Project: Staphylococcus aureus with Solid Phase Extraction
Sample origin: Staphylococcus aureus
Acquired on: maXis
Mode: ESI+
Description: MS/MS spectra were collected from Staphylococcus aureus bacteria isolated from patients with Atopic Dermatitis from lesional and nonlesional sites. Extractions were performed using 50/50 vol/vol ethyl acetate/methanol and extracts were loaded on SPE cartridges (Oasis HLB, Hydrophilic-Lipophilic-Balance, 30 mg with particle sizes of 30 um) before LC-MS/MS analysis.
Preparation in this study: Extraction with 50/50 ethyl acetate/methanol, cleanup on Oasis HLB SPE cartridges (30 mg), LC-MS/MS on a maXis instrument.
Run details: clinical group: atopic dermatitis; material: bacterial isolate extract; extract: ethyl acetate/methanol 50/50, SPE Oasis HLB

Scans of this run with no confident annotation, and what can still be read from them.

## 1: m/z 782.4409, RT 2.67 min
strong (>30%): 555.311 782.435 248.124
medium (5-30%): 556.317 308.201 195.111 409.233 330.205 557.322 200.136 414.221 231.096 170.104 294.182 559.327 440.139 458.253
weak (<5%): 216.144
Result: Ion formula probably C35H60N9O11+. (p = 0.57).
Peak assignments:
170.104 C6H12N5O+
216.144 C8H18N5O2+
782.435 precursor
Candidates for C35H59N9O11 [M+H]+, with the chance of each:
0.29 CCC(C)C(NC(=O)C(N)CC(N)=O)C(=O)N1CCCC1C(=O)N1CCCC1C(=O)NC(CC(C)C)C(=O)NC(C(=O)NC(CCC(N)=O)C(=O)O)C(C)O
0.71 none of these

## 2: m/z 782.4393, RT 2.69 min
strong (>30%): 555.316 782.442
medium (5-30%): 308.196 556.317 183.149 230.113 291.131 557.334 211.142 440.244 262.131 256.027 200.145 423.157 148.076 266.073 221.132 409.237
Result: Tentatively CCC(C)C(NC(=O)C(N)CC(N)=O)C(=O)N1CCCC1C(=O)N1CCCC1C(=O)NC(CC(C)C)C(=O)NC(C(=O)NC(CCC(N)=O)C(=O)O)C(C)O or a related isomer (C35H59N9O11, [M+H]+). Class: Polypeptides. A better scan would help confirm this. (p = 0.51).
Peak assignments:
148.076 C9H10NO+
183.149 C10H19N2O+
200.145 C14H18N+
221.132 C17H17+
782.442 precursor
Candidates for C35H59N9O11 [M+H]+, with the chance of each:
0.21 CCC(C)C(NC(=O)C(N)CC(N)=O)C(=O)N1CCCC1C(=O)N1CCCC1C(=O)NC(CC(C)C)C(=O)NC(C(=O)NC(CCC(N)=O)C(=O)O)C(C)O
0.79 none of these

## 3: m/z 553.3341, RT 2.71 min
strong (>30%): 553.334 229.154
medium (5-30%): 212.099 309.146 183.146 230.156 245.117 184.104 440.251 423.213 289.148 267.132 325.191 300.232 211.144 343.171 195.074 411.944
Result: Ion C26H45N6O7+, likely [M+H]+ of C26H44N6O7; structure open. A better scan would help confirm this. (p = 0.87).
Peak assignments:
211.144 C11H19N2O2+
229.154 C11H21N2O3+
300.232 C20H30NO+
309.146 C15H21N2O5+
423.213 C21H31N2O7+ (loss of C5H14N4)
553.334 precursor

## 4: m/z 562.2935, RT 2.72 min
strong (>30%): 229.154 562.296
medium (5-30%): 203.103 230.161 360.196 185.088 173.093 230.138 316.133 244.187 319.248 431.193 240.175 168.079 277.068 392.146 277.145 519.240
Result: Ion C24H44N5O8S+, likely [M+H]+ of C24H43N5O8S; structure open. A better scan would help confirm this. (p = 0.83).
Peak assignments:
173.093 C7H13N2O3+
203.103 C8H15N2O4+
229.154 C11H21N2O3+
230.161 C9H20N5O2+
244.187 C13H26NO3+
316.133 C13H22N3O4S+
392.146 C15H26N3O7S+ (loss of C9H18N2O)
431.193 C18H31N4O6S+ (loss of C6H13NO2)
519.240 C22H39N4O8S+ (loss of C2H5N)

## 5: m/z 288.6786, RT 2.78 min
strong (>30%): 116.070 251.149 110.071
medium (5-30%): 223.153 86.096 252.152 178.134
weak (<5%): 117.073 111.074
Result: By mass alone: 86.096 C5H12N+. No confident formula. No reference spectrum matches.

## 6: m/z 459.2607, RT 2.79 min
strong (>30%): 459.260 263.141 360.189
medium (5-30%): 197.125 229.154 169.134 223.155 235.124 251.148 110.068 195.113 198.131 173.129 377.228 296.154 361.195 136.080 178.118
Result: Ion C24H35N4O5+, likely [M+H]+ of C24H34N4O5; structure open. A better scan would help confirm this. (p = 0.77).
Peak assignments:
169.134 C9H17N2O+
173.129 C8H17N2O2+
178.118 C6H16N3O3+
195.113 C10H15N2O2+
197.125 C5H17N4O4+
229.154 C11H21N2O3+
235.124 C16H15N2+
251.148 C12H19N4O2+
360.189 C19H26N3O4+ (loss of C5H9NO)
361.195 C21H29O5+ (loss of C3H6N4)
377.228 C22H33O5+ (loss of C2H2N4)
459.260 precursor
Candidates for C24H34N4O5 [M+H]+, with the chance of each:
0.17 CC(C)C(N)C(=O)N1CCCC1C(=O)N1CCCC1C(=O)NC(Cc1ccccc1)C(=O)O (in silico)
0.83 none of these

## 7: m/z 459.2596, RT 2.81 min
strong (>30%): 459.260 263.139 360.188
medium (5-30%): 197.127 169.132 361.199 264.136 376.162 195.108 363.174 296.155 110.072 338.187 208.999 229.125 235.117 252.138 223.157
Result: Ion C24H35N4O5+, likely [M+H]+ of C24H34N4O5; structure open. A better scan would help confirm this. (p = 0.86).
Peak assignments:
169.132 C9H17N2O+
195.108 C5H15N4O4+
197.127 C10H17N2O2+
235.117 C11H15N4O2+
252.138 C17H18NO+
338.187 C20H24N3O2+ (loss of C4H11NO3)
360.188 C19H26N3O4+ (loss of C5H9NO)
459.260 precursor
Candidates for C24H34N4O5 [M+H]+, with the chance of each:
0.19 CC(C)C(N)C(=O)N1CCCC1C(=O)N1CCCC1C(=O)NC(Cc1ccccc1)C(=O)O (in silico)
0.81 none of these

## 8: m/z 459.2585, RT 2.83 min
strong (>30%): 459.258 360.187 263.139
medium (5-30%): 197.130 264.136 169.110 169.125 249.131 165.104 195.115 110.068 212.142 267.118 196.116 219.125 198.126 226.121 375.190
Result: Ion formula probably C24H35N4O5+. A better scan would help confirm this. (p = 0.76).
Peak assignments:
195.115 C15H15+
198.126 C14H16N+
212.142 C15H18N+
226.121 C15H16NO+
267.118 C21H15+ (loss of C3H20N4O5)
360.187 C19H26N3O4+ (loss of C5H9NO)
375.190 C20H27N2O5+ (loss of C4H8N2)
459.258 precursor
Candidates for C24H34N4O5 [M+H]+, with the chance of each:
0.06 CC(C)C(N)C(=O)N1CCCC1C(=O)N1CCCC1C(=O)NC(Cc1ccccc1)C(=O)O (in silico)
0.04 CC(C)C(N)C(=O)N1CCCC1C(=O)NC(Cc1ccccc1)C(=O)N1CCCC1C(=O)O (in silico)
0.90 none of these

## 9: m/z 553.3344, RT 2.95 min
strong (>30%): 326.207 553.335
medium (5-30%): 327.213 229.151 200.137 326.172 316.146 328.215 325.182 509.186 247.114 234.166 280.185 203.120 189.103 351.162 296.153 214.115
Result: Ion C26H45N6O7+, likely [M+H]+ of C26H44N6O7; structure open. Class: Polypeptides. A better scan would help confirm this. (p = 0.90).
Peak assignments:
189.103 C11H13N2O+
280.185 C11H26N3O5+
296.153 C9H22N5O6+
316.146 C13H22N3O6+
326.172 C15H24N3O5+
553.335 precursor
Candidates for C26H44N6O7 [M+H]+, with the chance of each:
0.29 CCC(C)C(NC(=O)C(N)CC(N)=O)C(=O)N1CCCC1C(=O)N1CCCC1C(=O)NC(CC(C)C)C(=O)O
0.06 CCC(C)C(NC(=O)C1CCCN1C(=O)C1CCCN1C(=O)C(NC(=O)C(N)CC(N)=O)C(C)CC)C(=O)O (in silico)
0.65 none of these

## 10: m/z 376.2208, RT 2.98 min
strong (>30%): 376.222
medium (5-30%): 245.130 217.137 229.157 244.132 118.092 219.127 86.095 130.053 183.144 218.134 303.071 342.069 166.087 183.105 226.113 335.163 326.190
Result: Ion C20H30N3O4+, likely [M+H]+ of C20H29N3O4; structure open. A better scan would help confirm this. (p = 0.82).
Peak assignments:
86.095 C5H12N+
166.087 C9H12NO2+
229.157 C16H21O+ (loss of C4H9N3O3)
244.132 C15H18NO2+ (loss of C5H12N2O2)
376.222 precursor
Candidates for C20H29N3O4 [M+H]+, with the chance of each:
0.31 Phe-Pro-Ile, CCC(C)C(NC(=O)C1CCCN1C(=O)C(N)Cc1ccccc1)C(=O)O
0.69 none of these

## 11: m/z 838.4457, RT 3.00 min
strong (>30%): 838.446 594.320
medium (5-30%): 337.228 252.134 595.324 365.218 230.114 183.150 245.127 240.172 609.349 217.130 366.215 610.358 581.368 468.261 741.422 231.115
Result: Ion C41H60N9O10+, likely [M+H]+ of C41H59N9O10; structure open. A better scan would help confirm this. (p = 0.81).
Peak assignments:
183.150 C10H19N2O+
252.134 C12H18N3O3+
838.446 precursor
Candidates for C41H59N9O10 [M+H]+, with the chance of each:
0.31 CCC(C)C(NC(=O)C1CCCN1C(=O)CNC(=O)C1CCCN1C(=O)C(Cc1ccccc1)NC(=O)C1CCCN1)C(=O)N1CCCC1C(=O)NC(CC(N)=O)C(=O)O
0.69 none of these

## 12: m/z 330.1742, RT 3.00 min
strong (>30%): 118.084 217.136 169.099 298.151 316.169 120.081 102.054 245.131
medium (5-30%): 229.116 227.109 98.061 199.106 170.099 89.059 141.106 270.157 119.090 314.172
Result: By mass alone: 118.084 C5H12NO2+, 102.054 C4H8NO2+, 98.061 C5H8NO+, 89.059 C4H9O2+. No confident formula. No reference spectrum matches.

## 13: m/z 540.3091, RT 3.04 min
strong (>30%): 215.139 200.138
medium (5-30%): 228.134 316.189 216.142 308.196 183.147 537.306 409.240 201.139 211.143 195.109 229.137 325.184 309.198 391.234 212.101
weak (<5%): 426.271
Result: Formula candidates: C27H46N3O6S+ 0.20. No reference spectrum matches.

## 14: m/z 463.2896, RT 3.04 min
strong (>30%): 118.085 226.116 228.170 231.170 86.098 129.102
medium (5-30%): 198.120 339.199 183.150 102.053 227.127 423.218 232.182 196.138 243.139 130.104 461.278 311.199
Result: By mass alone: 118.085 C5H12NO2+, 102.053 C4H8NO2+, 86.098 C5H12N+. No confident formula. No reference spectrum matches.

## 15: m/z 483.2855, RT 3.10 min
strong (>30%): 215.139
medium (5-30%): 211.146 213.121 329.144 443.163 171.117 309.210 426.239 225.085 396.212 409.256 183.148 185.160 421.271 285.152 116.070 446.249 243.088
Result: By mass alone: 116.070 C5H10NO2+. No confident formula. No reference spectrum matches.

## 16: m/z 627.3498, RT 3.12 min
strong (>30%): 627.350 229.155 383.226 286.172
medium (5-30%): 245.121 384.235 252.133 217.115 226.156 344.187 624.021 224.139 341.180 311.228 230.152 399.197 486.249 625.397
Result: Ion formula probably C32H47N6O7+. (p = 0.65).
Peak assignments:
224.139 C11H18N3O2+
230.152 C15H20NO+
252.133 C12H18N3O3+
311.228 C12H31N4O5+
486.249 C27H36NO7+ (loss of C5H11N5)
627.350 precursor
Candidates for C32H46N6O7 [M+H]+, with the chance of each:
0.38 Isoleucine, L-prolyl-phenylalanyl-prolylglycyl-prolyl-, CCC(C)C(NC(=O)C1CCCN1C(=O)CNC(=O)C1CCCN1C(=O)C(Cc1ccccc1)NC(=O)C1CCCN1)C(=O)O
0.62 none of these

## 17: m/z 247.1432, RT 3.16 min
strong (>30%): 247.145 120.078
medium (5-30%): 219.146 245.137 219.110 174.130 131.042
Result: The ion is C14H19N2O2+. A better scan would help confirm this.

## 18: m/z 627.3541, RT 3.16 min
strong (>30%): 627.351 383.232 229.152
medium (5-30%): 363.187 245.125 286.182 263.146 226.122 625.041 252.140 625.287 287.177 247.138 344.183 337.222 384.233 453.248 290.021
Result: Ion formula probably C32H47N6O7+. A better scan would help confirm this. (p = 0.71).
Peak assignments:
226.122 C15H16NO+
247.138 C9H19N4O4+
252.140 C10H22NO6+
286.182 C18H24NO2+
627.351 precursor
Candidates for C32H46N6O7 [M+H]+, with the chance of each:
0.30 Isoleucine, L-prolyl-phenylalanyl-prolylglycyl-prolyl-, CCC(C)C(NC(=O)C1CCCN1C(=O)CNC(=O)C1CCCN1C(=O)C(Cc1ccccc1)NC(=O)C1CCCN1)C(=O)O
0.70 none of these

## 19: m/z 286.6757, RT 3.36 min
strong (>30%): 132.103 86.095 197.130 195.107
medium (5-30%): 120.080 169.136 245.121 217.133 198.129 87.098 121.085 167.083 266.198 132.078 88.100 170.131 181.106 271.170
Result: By mass alone: 86.095 C5H12N+. No confident formula. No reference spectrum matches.

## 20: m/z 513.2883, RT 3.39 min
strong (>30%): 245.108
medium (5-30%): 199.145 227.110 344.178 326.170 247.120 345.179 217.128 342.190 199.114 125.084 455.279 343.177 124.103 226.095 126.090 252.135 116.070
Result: By mass alone: 116.070 C5H10NO2+. No confident formula. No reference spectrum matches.

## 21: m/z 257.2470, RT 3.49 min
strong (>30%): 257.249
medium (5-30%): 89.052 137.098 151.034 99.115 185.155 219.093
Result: Ion formula probably C16H33O2+. A better scan would help confirm this.

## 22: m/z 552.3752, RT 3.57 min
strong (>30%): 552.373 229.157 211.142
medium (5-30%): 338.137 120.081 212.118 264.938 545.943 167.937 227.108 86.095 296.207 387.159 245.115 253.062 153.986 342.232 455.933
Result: Ion C28H50N5O6+, likely [M+H]+ of C28H49N5O6; structure open. Class: Carboxylic acids and derivatives. A better scan would help confirm this. (p = 0.87).
Peak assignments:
86.095 C5H12N+
120.081 C8H10N+
153.986 C4N3O4+
211.142 C11H19N2O2+
212.118 C13H14N3+
227.108 C15H15O2+
229.157 C16H21O+
245.115 C15H17O3+
342.232 C12H32N5O6+
552.373 precursor
Candidates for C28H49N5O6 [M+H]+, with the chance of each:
0.13 CCC(C)C(N)C(=O)N1CCCC1C(=O)NC(C(=O)N1CCCC1C(=O)NC(C(=O)O)C(C)CC)C(C)CC (in silico)
0.04 CC(C)CC(N)C(=O)N1CCCC1C(=O)NC(CC(C)C)C(=O)N1CCCC1C(=O)NC(CC(C)C)C(=O)O
0.83 none of these

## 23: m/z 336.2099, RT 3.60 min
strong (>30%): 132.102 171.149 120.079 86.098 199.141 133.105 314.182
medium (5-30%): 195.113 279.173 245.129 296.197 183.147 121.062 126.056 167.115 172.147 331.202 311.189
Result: No confident formula. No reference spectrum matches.

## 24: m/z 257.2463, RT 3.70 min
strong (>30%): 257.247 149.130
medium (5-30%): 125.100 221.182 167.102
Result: Ion formula probably C16H33O2+.

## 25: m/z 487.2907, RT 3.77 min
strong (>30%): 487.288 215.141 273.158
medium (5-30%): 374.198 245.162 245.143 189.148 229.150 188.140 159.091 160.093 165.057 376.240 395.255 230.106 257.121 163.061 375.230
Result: Ion C26H39N4O5+, likely [M+H]+ of C26H38N4O5; structure open. A better scan would help confirm this. (p = 0.73).
Peak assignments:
159.091 C10H11N2+
189.148 C10H21O3+
257.121 C10H17N4O4+
273.158 C16H21N2O2+
376.240 C24H30N3O+ (loss of C2H9NO4)
487.288 precursor
